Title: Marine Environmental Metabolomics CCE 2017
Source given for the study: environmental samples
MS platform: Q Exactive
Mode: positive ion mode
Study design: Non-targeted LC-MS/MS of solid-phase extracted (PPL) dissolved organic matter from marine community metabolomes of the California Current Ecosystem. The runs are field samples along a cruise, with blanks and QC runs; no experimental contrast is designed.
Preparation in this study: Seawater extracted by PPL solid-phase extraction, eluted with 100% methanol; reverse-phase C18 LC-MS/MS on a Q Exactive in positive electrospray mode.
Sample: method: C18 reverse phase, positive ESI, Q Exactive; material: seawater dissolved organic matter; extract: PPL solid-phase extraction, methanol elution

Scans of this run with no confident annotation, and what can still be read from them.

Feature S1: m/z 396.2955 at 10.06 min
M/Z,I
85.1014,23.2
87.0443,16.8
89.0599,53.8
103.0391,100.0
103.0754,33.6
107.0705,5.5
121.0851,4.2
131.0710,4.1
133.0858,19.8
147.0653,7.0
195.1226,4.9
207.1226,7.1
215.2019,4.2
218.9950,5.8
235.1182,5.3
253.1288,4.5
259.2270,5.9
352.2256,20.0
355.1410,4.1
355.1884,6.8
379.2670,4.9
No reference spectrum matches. Formula: undetermined. Fragments with one fitting formula: 147.0653 C6H11O4+, 133.0858 C6H13O3+, 107.0705 C4H11O3+, 103.0754 C5H11O2+, 103.0391 C4H7O3+, 89.0599 C4H9O2+, 87.0443 C4H7O2+, 85.1014 C6H13+. Commonly read as 133.0858 (polyethylene glycol unit), 89.0599 (polyethylene glycol unit), though other structures fit.

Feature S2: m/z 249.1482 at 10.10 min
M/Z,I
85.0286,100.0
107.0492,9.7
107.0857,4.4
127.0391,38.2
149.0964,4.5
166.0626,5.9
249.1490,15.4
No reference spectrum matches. Formula: undetermined. Fragments with one fitting formula: 127.0391 C6H7O3+, 107.0492 C7H7O+, 85.0286 C4H5O2+.

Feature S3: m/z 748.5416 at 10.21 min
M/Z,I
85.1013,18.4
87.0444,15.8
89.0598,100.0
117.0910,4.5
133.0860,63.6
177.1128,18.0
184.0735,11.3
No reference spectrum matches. Formula: undetermined. Fragments with one fitting formula: 133.0860 C6H13O3+, 89.0598 C4H9O2+, 87.0444 C4H7O2+, 85.1013 C6H13+. Commonly read as 133.0860 (polyethylene glycol unit), 89.0598 (polyethylene glycol unit), though other structures fit.

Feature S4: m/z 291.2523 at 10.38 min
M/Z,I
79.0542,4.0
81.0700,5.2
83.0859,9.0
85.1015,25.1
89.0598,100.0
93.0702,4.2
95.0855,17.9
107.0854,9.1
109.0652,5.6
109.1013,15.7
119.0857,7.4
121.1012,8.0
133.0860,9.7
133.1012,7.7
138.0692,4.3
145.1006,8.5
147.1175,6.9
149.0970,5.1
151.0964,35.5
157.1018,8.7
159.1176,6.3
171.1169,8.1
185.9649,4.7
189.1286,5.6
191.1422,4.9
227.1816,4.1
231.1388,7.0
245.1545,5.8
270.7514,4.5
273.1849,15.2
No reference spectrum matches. Formula: undetermined. Fragments with one fitting formula: 151.0964 C6H15O4+, 133.0860 C6H13O3+, 89.0598 C4H9O2+, 85.1015 C6H13+, 83.0859 C6H11+, 81.0700 C6H9+. Commonly read as 89.0598 (polyethylene glycol unit), though other structures fit.

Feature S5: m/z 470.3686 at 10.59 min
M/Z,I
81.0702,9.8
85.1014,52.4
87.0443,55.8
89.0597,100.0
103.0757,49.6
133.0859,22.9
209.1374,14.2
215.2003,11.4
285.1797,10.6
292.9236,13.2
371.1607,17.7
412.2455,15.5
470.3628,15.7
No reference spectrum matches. Formula: undetermined. Fragments with one fitting formula: 133.0859 C6H13O3+, 103.0757 C5H11O2+, 89.0597 C4H9O2+, 87.0443 C4H7O2+, 85.1014 C6H13+, 81.0702 C6H9+. Commonly read as 133.0859 (polyethylene glycol unit), 89.0597 (polyethylene glycol unit), though other structures fit.

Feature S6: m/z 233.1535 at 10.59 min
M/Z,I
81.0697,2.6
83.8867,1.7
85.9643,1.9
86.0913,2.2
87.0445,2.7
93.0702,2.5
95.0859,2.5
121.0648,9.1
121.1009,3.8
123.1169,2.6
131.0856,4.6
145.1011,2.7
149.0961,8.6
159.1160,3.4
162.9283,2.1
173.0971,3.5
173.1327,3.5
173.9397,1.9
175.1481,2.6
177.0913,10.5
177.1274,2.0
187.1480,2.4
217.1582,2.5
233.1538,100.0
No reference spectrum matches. Formula: undetermined. Fragments with one fitting formula: 173.1327 C13H17+, 149.0961 C10H13O+, 131.0856 C10H11+, 123.1169 C9H15+, 121.1009 C9H13+, 121.0648 C8H9O+, 95.0859 C7H11+, 93.0702 C7H9+, 87.0445 C4H7O2+, 81.0697 C6H9+.

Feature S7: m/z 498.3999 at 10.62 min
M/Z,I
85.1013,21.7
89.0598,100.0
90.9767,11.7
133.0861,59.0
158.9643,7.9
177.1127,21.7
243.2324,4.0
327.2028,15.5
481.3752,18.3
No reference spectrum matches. Formula: undetermined. Fragments with one fitting formula: 133.0861 C6H13O3+, 89.0598 C4H9O2+, 85.1013 C6H13+. Commonly read as 133.0861 (polyethylene glycol unit), 89.0598 (polyethylene glycol unit), though other structures fit.

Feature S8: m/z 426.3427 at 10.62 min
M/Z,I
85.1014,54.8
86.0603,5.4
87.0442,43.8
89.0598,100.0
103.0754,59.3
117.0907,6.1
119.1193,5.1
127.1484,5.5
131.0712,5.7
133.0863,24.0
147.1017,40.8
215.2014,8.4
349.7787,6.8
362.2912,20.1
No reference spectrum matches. Formula: undetermined. Fragments with one fitting formula: 147.1017 C7H15O3+, 133.0863 C6H13O3+, 127.1484 C9H19+, 117.0907 C6H13O2+, 103.0754 C5H11O2+, 89.0598 C4H9O2+, 87.0442 C4H7O2+, 86.0603 C4H8NO+, 85.1014 C6H13+. Commonly read as 133.0863 (polyethylene glycol unit), 89.0598 (polyethylene glycol unit), though other structures fit.

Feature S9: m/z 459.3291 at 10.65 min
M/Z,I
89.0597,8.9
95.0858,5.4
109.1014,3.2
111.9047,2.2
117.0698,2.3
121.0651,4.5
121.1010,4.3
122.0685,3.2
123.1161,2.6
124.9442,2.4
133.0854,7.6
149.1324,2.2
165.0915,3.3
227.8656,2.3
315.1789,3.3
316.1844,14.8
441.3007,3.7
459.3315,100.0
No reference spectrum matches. Formula: undetermined. Fragments with one fitting formula: 165.0915 C10H13O2+, 149.1324 C11H17+, 121.1010 C9H13+, 121.0651 C8H9O+, 117.0698 C9H9+, 109.1014 C8H13+, 95.0858 C7H11+, 89.0597 C4H9O2+. Commonly read as 89.0597 (polyethylene glycol unit), though other structures fit.

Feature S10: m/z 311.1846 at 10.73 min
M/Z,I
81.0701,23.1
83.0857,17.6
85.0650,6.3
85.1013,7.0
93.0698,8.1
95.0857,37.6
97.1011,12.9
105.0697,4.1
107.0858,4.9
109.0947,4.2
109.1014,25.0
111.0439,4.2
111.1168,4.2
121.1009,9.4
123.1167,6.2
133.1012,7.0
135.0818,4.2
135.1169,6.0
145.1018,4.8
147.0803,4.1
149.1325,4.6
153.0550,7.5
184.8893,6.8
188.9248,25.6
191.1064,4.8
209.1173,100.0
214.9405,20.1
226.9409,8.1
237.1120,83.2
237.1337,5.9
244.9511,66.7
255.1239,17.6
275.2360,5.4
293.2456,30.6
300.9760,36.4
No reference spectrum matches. Formula: undetermined. Fragments with one fitting formula: 153.0550 C8H9O3+, 135.1169 C10H15+, 133.1012 C10H13+, 123.1167 C9H15+, 121.1009 C9H13+, 109.1014 C8H13+, 97.1011 C7H13+, 95.0857 C7H11+, 93.0698 C7H9+, 85.1013 C6H13+, 85.0650 C5H9O+, 83.0857 C6H11+, 81.0701 C6H9+.

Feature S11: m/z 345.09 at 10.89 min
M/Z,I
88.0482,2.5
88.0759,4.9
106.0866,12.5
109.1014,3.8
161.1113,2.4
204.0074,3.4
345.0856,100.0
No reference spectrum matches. Formula: undetermined. Fragments with one fitting formula: 109.1014 C8H13+, 106.0866 C4H12NO2+, 88.0759 C4H10NO+.

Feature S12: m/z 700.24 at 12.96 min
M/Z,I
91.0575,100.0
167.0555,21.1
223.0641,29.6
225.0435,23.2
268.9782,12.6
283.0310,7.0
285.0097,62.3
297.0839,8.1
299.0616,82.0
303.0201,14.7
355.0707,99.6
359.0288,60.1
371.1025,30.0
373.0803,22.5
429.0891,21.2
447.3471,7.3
Reads as siloxane background ion.
